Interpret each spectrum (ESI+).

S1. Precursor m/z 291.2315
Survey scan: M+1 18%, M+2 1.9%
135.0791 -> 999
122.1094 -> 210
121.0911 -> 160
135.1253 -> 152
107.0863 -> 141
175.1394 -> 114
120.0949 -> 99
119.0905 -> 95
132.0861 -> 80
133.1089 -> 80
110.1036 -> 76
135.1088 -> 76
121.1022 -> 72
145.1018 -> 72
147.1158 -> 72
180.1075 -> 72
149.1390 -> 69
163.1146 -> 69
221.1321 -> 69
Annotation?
Tentative composition C19H31O2+. Elutes at 4.8 min. Collision energy 20.

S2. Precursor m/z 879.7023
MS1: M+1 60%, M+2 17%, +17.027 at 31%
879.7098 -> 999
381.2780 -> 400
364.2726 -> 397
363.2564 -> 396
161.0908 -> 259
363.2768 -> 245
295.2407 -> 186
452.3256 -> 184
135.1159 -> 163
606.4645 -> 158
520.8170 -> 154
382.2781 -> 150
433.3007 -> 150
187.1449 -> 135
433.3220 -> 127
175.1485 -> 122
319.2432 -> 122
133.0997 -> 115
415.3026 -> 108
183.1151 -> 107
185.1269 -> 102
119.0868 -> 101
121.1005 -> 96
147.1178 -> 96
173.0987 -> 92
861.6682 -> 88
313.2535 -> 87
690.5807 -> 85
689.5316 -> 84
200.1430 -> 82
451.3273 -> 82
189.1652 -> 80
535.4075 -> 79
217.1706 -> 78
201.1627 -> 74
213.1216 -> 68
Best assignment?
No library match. Formula: undetermined. Small ions: 147.1178 C11H15+, 121.1005 C9H13+. Elutes at 4.9 min. Collision energy 20.

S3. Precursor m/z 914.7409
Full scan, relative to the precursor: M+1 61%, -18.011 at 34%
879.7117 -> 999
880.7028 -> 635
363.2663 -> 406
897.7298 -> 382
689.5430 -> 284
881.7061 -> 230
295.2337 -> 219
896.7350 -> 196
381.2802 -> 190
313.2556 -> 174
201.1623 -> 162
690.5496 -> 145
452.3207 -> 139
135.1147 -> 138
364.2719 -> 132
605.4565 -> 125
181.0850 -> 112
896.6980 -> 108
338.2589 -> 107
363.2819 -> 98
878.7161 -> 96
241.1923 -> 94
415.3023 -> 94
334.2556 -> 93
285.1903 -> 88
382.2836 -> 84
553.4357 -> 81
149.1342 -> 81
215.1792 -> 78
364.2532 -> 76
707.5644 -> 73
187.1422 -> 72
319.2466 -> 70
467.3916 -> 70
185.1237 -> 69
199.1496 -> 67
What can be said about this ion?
Tentatively the lipid HexCer 50:5;O3 (C56H101NO9, [M+H-H2O]+). Elutes at 4.9 min. Collision energy 20.
Peaks: 896.7350 C56H98NO7+ (H2O lost); 880.7028 C55H94NO7+ (CH6O lost); 879.7117 C56H95O7+ (H2O + NH3 lost); 467.3916 C32H51O2+; 452.3207 C22H46NO8+; 415.3023 C30H39O+; 381.2802 C26H37O2+; 363.2663 C26H35O+; 338.2589 C24H34O+•; 319.2466 C17H35O5+; 215.1792 C16H23+; 181.0850 C10H13O3+

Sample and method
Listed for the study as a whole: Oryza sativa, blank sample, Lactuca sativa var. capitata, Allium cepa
Mass spectrometer: Waters Xevo G2 Q-Tof
This injection: organism: Citrus sphaerocarpa; tissue: pericarp; biomaterial provider: Hoshi University
Dataset: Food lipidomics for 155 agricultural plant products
